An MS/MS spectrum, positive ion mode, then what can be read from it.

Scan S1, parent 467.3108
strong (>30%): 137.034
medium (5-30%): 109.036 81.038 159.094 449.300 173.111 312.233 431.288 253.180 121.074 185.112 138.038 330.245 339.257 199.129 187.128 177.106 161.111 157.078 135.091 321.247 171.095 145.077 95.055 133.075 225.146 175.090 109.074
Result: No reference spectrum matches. No confident formula. Neutral losses: H2O to 449.300. Low-mass fragments fit 135.091 C8H11N2+, 133.075 C8H9N2+. Elutes at 334 s.

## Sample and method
Organism: Atheniella adonia
Acquired on: impact HD
Study design: Wild mushroom fruiting bodies collected at a regional mushroom festival were profiled by untargeted LC-MS/MS to catalogue their metabolites. Samples are many different species with no treatment groups; blanks and QC runs are included.
Sample: extract: methanol; material: mushroom fruiting body tissue; setting: wild collected, mushroom festival, rural
Dataset: Mount Pisgah Mushrooms 2019 Samples
Keywords: Mushrooms, Mount Pisgah
